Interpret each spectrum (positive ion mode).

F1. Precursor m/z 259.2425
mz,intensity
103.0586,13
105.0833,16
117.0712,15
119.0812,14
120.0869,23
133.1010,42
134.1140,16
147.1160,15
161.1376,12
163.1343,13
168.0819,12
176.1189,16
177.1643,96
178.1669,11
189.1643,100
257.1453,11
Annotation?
Peaks explained: 189.1643 C14H21+, 177.1643 C13H21+, 147.1160 C11H15+, 133.1010 C10H13+, 117.0712 C9H9+. Best ion formula, uncertain: C19H31+. Estimated probability 0.81. It comes off at 452 s.

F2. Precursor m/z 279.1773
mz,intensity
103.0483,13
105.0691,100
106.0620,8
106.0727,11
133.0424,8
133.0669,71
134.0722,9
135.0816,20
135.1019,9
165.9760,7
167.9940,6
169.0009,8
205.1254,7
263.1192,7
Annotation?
By mass alone: 135.0816 C9H11O+. It comes off at 461 s.

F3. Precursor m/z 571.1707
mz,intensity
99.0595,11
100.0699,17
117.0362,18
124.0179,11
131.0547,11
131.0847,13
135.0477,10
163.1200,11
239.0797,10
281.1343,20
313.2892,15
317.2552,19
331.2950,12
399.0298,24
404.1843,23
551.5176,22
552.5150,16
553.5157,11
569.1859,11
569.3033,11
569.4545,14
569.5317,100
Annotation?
Best ion formula, uncertain: C27H36N2NaO4S3+. Another ion of the same compound would help confirm this. Some main peaks are unassigned, so the spectrum may be mixed. It comes off at 464 s.

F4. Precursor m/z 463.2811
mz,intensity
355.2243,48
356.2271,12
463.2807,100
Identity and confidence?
Likely formula C28H40O4 ([M+Na]+, ion C28H40NaO4+). Estimated probability 0.76. It comes off at 468 s.
Ranked candidates for C28H40O4 [M+Na]+: Jiangxienone, CC(C)C(C)C=CC(C)C1CCC2C(=CC(=O)OC3(C)CCC=CC3=O)C(=O)CCC21C 0.48; not listed 0.52

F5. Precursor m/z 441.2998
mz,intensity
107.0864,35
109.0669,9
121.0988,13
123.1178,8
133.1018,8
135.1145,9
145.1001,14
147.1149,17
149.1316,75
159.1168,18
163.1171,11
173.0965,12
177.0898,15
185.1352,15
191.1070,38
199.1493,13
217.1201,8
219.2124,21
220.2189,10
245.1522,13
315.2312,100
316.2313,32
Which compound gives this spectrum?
Peaks explained: 315.2312 C21H31O2+, 191.1070 C12H15O2+, 149.1316 C11H17+, 107.0864 C8H11+. Tentatively Jiangxienone, CC(C)C(C)C=CC(C)C1CCC2C(=CC(=O)OC3(C)CCC=CC3=O)C(=O)CCC21C or a related isomer (C28H40O4, [M+H]+). Estimated probability 0.50. It comes off at 468 s.
Ranked candidates for C28H40O4 [M+H]+: Jiangxienone, CC(C)C(C)C=CC(C)C1CCC2C(=CC(=O)OC3(C)CCC=CC3=O)C(=O)CCC21C 0.33; not listed 0.67

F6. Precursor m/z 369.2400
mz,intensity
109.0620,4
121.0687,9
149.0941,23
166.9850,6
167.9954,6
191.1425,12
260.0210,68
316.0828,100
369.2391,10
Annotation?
Best ion formula, uncertain: C22H34NaO3+. Another ion of the same compound would help confirm this. Some main peaks are unassigned, so the spectrum may be mixed. It comes off at 470 s.

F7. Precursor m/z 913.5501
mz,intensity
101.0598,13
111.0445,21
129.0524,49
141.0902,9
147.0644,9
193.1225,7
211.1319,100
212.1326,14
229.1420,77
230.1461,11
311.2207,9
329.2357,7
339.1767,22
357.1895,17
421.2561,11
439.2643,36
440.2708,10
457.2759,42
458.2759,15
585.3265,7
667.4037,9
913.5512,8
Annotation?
Assigned ions: 457.2759 C31H37O3+, 439.2643 C31H35O2+, 339.1767 C25H23O+, 229.1420 C12H21O4+, 211.1319 C12H19O3+, 111.0445 C6H7O2+. Best ion formula, uncertain: C48H81O16+. Estimated probability 0.75. It comes off at 473 s.

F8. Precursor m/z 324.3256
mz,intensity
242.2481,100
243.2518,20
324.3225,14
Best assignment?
Likely formula C21H41NO ([M+H]+, ion C21H42NO+). This scan alone may not settle the call. Estimated probability 0.89. It comes off at 479 s.

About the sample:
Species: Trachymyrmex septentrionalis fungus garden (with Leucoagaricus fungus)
Mass spectrometer: maXis
Sample: health: healthy; material: fungus garden; method: UPLC C18 reversed phase, maXis Q-TOF, ESI positive; latitude and longitude as deposited: 33.08 N, 81.77 W; setting: Georgia (colony collection site); extract: dichloromethane-methanol 2:1
Study: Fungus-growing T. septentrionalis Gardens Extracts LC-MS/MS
